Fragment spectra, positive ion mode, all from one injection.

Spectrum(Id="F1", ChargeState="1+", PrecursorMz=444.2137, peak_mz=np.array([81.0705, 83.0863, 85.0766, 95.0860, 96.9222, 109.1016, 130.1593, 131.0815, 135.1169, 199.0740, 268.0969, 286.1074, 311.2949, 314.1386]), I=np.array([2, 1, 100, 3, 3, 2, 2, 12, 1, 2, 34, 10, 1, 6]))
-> Low-mass fragments fit 131.0815 C5H11N2O2+, 85.0766 C4H9N2+. Candidate ion formulas, none certain: C23H30N3O6+, score 0.19. Observed at 6.7 min.

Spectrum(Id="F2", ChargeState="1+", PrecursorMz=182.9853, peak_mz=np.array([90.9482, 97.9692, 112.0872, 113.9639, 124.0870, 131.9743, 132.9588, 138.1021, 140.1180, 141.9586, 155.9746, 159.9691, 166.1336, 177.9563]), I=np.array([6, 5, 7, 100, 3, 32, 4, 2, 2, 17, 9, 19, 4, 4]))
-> Likely inorganic or metal-containing ion. (p = 0.80). Observed at 6.4 min.

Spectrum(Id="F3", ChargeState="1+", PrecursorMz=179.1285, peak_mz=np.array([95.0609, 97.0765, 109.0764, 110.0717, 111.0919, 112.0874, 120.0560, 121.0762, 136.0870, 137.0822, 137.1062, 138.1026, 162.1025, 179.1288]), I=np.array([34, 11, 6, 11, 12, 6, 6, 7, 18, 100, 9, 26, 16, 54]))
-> Neutral losses: NH3 to 162.1025, C3H6 to 137.0822. Low-mass fragments fit 162.1025 C9H12N3+, 138.1026 C7H12N3+, 137.0822 C6H9N4+, 136.0870 C7H10N3+, 121.0762 C7H9N2+, 120.0560 C6H6N3+, 112.0874 C5H10N3+, 111.0919 C6H11N2+, 110.0717 C5H8N3+, 109.0764 C6H9N2+, 97.0765 C5H9N2+, 95.0609 C5H7N2+. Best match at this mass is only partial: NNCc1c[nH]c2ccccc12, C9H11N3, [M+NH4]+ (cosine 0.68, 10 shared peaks). Observed at 6.8 min.

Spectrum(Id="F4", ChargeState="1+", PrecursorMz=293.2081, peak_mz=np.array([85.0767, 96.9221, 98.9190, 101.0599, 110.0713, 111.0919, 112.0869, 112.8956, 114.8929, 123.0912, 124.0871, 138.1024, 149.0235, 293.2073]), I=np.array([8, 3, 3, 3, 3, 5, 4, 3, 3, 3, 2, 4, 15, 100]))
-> Low-mass fragments fit 138.1024 C7H12N3+, 124.0871 C6H10N3+, 112.0869 C5H10N3+, 110.0713 C5H8N3+, 101.0599 C5H9O2+. Possible markers: 110.0713 (histidine immonium). Observed at 6.7 min.

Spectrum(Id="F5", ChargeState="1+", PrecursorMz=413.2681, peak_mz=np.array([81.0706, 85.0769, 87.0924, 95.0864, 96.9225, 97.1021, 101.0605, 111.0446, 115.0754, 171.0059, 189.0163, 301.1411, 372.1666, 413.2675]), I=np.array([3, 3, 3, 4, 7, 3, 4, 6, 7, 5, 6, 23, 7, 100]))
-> Low-mass fragments fit 115.0754 C6H11O2+, 111.0446 C6H7O2+. Observed at 6.7 min.

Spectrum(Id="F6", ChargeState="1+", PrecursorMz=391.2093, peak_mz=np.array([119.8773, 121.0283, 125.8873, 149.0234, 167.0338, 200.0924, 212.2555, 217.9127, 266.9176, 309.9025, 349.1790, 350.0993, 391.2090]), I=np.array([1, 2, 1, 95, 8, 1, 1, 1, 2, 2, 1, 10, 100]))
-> Tentative composition C20H32NaO6+. (p = 0.89). Observed at 6.1 min.
Fragment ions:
- m/z 149.0234 C8H5O3+
- m/z 167.0338 C8H7O4+
- m/z 391.2090 precursor

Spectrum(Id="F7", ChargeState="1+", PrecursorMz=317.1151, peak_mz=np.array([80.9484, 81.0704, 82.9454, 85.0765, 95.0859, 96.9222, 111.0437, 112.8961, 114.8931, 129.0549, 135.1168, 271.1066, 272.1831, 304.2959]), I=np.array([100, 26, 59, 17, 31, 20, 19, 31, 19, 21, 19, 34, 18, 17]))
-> Low-mass fragments fit 135.1168 C10H15+, 129.0549 C6H9O3+, 95.0859 C7H11+, 85.0765 C4H9N2+, 81.0704 C6H9+. Observed at 6.6 min.

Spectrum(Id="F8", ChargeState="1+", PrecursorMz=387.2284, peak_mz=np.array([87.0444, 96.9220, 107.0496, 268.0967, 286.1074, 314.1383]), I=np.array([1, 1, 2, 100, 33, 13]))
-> Tentative composition C22H31N2O4+. Some main peaks are unassigned, so the spectrum may be mixed. Observed at 7.0 min.

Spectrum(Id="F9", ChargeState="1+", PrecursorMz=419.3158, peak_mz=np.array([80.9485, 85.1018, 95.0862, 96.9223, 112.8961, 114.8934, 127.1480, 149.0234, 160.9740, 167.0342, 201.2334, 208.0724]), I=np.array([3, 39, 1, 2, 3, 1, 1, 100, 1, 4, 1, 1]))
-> Tentatively Diisononyl phthalate, CC(C)CCCCCCOC(=O)c1ccccc1C(=O)OCCCCCCC(C)C or a related isomer (C26H42O4, [M+H]+). Likely class: Benzene and substituted derivatives. (p = 0.63). Observed at 7.0 min.
Fragment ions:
- m/z 85.1018 C6H13+
- m/z 149.0234 C8H5O3+
Possible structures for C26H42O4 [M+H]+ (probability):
- Diisononyl phthalate, CC(C)CCCCCCOC(=O)c1ccccc1C(=O)OCCCCCCC(C)C: 63%
- Bis(3,5,5-trimethylhexyl) phthalate, CC(CCOC(=O)c1ccccc1C(=O)OCCC(C)CC(C)(C)C)CC(C)(C)C: 4%
- other: 33%

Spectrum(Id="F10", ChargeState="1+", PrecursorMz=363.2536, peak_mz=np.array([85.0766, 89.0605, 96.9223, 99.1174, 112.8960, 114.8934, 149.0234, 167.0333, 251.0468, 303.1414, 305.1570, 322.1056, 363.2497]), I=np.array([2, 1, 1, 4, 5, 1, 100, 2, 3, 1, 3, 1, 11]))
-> Ion C22H35O4+, likely [M+H]+ of C22H34O4; structure open. Likely class: Benzene and substituted derivatives. (p = 0.76). Observed at 6.6 min.
Fragment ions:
- m/z 149.0234 C8H5O3+
- m/z 363.2497 precursor
Possible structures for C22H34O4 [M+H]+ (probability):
- Diheptyl phthalate, CCCCCCCOC(=O)c1ccccc1C(=O)OCCCCCCC: 16%
- Diisoheptyl phthalate, CC(C)CCCCOC(=O)c1ccccc1C(=O)OCCCCC(C)C: 7%
- other: 77%

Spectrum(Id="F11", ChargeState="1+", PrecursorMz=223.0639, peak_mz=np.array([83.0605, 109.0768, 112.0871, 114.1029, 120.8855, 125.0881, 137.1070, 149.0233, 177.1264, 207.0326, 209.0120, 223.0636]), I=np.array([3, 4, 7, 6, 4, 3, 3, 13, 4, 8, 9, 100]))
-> Neutral losses: H3PO4 to 125.0881. Low-mass fragments fit 83.0605 C4H7N2+. Observed at 6.3 min.

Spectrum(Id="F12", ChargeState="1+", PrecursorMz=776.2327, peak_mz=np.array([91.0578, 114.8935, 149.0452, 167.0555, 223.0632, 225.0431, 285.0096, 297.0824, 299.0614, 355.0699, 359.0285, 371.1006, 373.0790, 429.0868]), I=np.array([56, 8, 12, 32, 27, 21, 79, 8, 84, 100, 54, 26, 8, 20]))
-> Likely siloxane background ion. (p = 0.95). Observed at 7.0 min.

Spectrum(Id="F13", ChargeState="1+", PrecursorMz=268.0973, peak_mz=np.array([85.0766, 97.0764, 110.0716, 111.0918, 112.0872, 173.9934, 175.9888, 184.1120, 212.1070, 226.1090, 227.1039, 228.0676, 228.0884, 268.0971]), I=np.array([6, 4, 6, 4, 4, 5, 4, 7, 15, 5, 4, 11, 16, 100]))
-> Tentative composition C16H14NO3+. This scan alone may not settle the call. Observed at 6.9 min.

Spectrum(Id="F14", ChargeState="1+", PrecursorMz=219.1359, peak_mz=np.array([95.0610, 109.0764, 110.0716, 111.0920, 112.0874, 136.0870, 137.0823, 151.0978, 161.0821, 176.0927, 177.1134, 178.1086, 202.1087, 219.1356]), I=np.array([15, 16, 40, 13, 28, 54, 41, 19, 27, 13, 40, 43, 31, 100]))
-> Tentative composition C10H15N6+. (p = 0.74). Observed at 6.8 min.
Fragment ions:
- m/z 95.0610 C5H7N2+
- m/z 109.0764 C6H9N2+
- m/z 110.0716 C5H8N3+
- m/z 111.0920 C6H11N2+
- m/z 112.0874 C5H10N3+
- m/z 136.0870 C7H10N3+ (loss of C3H5N3)
- m/z 137.0823 C6H9N4+ (loss of C4H6N2)
- m/z 151.0978 C7H11N4+ (loss of C3H4N2)
- m/z 161.0821 C8H9N4+ (loss of C2H6N2)
- m/z 176.0927 C8H10N5+ (loss of C2H5N)
- m/z 178.1086 C8H12N5+ (loss of C2H3N)
- m/z 202.1087 C10H12N5+ (loss of NH3)
- m/z 219.1356 precursor

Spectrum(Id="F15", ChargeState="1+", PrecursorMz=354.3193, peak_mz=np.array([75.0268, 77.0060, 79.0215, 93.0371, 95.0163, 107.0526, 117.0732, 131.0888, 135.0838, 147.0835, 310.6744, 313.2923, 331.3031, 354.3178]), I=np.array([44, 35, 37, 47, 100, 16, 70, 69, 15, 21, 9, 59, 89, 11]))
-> Not annotated. Observed at 6.5 min.

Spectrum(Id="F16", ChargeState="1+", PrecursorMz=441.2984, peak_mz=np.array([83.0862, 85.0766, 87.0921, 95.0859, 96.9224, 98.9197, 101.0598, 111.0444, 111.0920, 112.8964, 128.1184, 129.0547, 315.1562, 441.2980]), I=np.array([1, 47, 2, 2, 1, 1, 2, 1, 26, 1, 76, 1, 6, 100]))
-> Low-mass fragments fit 128.1184 C6H14N3+, 111.0920 C6H11N2+, 85.0766 C4H9N2+. Observed at 6.7 min.

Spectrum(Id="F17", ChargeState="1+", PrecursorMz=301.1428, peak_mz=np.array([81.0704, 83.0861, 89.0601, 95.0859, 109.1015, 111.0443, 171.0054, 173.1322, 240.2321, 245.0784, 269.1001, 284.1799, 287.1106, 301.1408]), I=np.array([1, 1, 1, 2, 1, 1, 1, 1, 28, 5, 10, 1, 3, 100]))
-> Tentative composition C16H22NaO4+. Observed at 6.6 min.

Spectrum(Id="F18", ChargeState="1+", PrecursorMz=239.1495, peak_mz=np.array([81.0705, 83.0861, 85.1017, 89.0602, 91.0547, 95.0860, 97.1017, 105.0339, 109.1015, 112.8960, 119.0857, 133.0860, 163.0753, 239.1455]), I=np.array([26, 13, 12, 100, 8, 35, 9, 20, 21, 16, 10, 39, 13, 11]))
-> Candidate ion formulas, none certain: C10H23O6+, score 0.54. If right, neutral C10H22O6, [M+H]+. If C10H23O6+: fragments: 133.0860 C6H13O3+, 119.0857 C9H11+, 109.1015 C8H13+, 105.0339 C7H5O+, 97.1017 C7H13+, 95.0860 C7H11+, 91.0547 C7H7+, 89.0602 C4H9O2+, 85.1017 C6H13+, 83.0861 C6H11+, 81.0705 C6H9+. Observed at 6.6 min.

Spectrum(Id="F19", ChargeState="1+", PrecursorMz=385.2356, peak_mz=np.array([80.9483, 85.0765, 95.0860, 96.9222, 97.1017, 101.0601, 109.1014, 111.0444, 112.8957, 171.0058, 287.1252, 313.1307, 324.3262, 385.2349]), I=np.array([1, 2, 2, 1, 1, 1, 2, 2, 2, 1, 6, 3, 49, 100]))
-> Tentative composition C22H34NaO4+. Observed at 6.7 min.

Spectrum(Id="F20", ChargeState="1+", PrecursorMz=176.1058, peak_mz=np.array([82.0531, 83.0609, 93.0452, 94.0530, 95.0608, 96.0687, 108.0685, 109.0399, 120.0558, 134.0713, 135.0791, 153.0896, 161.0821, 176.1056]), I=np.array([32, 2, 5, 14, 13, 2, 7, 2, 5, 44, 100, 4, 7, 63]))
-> Low-mass fragments fit 161.0821 C8H9N4+, 134.0713 C7H8N3+, 120.0558 C6H6N3+. Observed at 6.2 min.

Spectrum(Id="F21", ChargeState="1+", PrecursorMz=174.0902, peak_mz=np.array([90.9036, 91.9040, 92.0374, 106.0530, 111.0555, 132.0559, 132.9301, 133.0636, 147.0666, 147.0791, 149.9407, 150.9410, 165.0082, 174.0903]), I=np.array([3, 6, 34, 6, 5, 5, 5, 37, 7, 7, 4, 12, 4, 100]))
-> Neutral losses: HCN to 147.0791. Low-mass fragments fit 147.0666 C7H7N4+, 132.0559 C7H6N3+. Observed at 7.0 min.

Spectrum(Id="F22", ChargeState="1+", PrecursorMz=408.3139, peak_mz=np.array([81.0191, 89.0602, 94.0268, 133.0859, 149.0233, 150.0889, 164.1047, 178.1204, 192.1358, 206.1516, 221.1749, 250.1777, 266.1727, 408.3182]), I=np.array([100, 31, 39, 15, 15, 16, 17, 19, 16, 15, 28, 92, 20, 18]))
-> Low-mass fragments fit 149.0233 C8H5O3+, 133.0859 C6H13O3+, 89.0602 C4H9O2+. Possible markers: 149.0233 (phthalate), 89.0602 (polyethylene glycol unit). Observed at 6.6 min.

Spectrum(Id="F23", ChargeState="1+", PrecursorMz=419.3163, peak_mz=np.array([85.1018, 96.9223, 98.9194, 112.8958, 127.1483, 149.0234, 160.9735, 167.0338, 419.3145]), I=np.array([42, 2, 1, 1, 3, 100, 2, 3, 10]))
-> Tentatively Diisononyl phthalate, CC(C)CCCCCCOC(=O)c1ccccc1C(=O)OCCCCCCC(C)C or a related isomer (C26H42O4, [M+H]+). Likely class: Benzene and substituted derivatives. (p = 0.52). Observed at 6.6 min.
Fragment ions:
- m/z 85.1018 C6H13+
- m/z 149.0234 C8H5O3+
- m/z 419.3145 precursor
Possible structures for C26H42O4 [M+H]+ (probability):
- Diisononyl phthalate, CC(C)CCCCCCOC(=O)c1ccccc1C(=O)OCCCCCCC(C)C: 52%
- Bis(3,5,5-trimethylhexyl) phthalate, CC(CCOC(=O)c1ccccc1C(=O)OCCC(C)CC(C)(C)C)CC(C)(C)C: 6%
- Dinonyl phthalate, CCCCCCCCCOC(=O)c1ccccc1C(=O)OCCCCCCCCC: 5%
- other: 37%

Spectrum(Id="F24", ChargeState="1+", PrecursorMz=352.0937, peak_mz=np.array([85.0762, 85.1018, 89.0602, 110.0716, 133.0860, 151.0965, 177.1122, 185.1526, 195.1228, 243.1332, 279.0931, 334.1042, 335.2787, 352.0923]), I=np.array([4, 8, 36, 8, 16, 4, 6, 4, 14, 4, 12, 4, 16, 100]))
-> Low-mass fragments fit 151.0965 C6H15O4+, 133.0860 C6H13O3+, 110.0716 C5H8N3+, 89.0602 C4H9O2+, 85.1018 C6H13+, 85.0762 C4H9N2+. Possible markers: 133.0860 (polyethylene glycol unit), 110.0716 (histidine immonium), 89.0602 (polyethylene glycol unit). Observed at 6.9 min.

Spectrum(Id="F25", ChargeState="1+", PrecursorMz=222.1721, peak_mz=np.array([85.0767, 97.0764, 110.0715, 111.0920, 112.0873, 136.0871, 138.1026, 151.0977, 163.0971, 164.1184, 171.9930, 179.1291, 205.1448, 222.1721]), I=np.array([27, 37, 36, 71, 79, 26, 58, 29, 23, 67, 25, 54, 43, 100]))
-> Tentative composition C11H20N5+. The call may need more than this one scan. (p = 0.81). Observed at 6.8 min.
Fragment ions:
- m/z 85.0767 C4H9N2+
- m/z 97.0764 C5H9N2+
- m/z 110.0715 C5H8N3+
- m/z 111.0920 C6H11N2+
- m/z 112.0873 C5H10N3+
- m/z 136.0871 C7H10N3+ (loss of C4H10N2)
- m/z 138.1026 C7H12N3+ (loss of C4H8N2)
- m/z 151.0977 C7H11N4+ (loss of C4H9N)
- m/z 164.1184 C9H14N3+ (loss of C2H6N2)
- m/z 179.1291 C9H15N4+ (loss of C2H5N)
- m/z 205.1448 C11H17N4+ (loss of NH3)
- m/z 222.1721 precursor

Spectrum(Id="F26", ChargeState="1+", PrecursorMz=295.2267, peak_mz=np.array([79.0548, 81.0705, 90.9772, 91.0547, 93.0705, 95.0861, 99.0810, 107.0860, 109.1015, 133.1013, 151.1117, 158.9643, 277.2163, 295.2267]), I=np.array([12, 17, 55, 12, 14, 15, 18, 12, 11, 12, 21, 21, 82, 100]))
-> Ion C18H31O3+, likely [M+H]+ of C18H30O3; structure open. (p = 0.73). Observed at 6.0 min.
Fragment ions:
- m/z 79.0548 C6H7+
- m/z 81.0705 C6H9+
- m/z 91.0547 C7H7+
- m/z 93.0705 C7H9+
- m/z 95.0861 C7H11+
- m/z 99.0810 C6H11O+
- m/z 107.0860 C8H11+
- m/z 109.1015 C8H13+
- m/z 133.1013 C10H13+
- m/z 151.1117 C10H15O+
- m/z 277.2163 C18H29O2+ (loss of H2O)
- m/z 295.2267 precursor

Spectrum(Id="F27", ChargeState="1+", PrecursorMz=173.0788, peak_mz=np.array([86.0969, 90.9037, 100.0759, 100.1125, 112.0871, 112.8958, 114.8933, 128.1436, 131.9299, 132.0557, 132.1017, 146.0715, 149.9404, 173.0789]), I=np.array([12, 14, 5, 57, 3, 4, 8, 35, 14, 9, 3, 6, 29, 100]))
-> Low-mass fragments fit 100.0759 C5H10NO+. Observed at 6.7 min.

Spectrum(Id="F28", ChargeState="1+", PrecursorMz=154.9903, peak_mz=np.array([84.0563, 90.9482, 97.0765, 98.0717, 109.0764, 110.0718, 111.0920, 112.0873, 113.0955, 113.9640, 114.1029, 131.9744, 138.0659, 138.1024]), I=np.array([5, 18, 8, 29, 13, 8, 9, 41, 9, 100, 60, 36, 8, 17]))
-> Likely iron adduct ion: FeC4H7N2O+. This scan alone may not settle the call. (p = 0.90). Observed at 6.1 min.

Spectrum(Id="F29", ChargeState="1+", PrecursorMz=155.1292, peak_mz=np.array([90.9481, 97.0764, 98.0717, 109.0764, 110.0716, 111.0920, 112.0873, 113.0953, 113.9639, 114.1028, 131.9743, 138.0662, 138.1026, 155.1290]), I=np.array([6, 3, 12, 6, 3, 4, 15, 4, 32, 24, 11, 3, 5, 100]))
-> Ion formula C7H15N4+; adduct and structure open. This scan alone may not settle the call. (p = 0.98). Observed at 6.2 min.
Fragment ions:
- m/z 97.0764 C5H9N2+ (loss of C2H6N2)
- m/z 98.0717 C4H8N3+ (loss of C3H7N)
- m/z 109.0764 C6H9N2+ (loss of CH6N2)
- m/z 110.0716 C5H8N3+ (loss of C2H7N)
- m/z 111.0920 C6H11N2+ (loss of CH4N2)
- m/z 112.0873 C5H10N3+ (loss of C2H5N)
- m/z 114.1028 C5H12N3+ (loss of C2H3N)
- m/z 138.1026 C7H12N3+ (loss of NH3)
- m/z 155.1290 precursor

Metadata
Acquired on: Q Exactive
Preparation in this study: PPL solid-phase extracts of seawater, native spray infusion with iron addition, Q Exactive mass spectrometer.
Method: native spray with iron addition, Q Exactive
Run type: pooled QC
Dataset: CCE 2017 Functional Metabolomics (Native Spray - Iron Addition)
Tags: DOM, Ocean, Siderophores
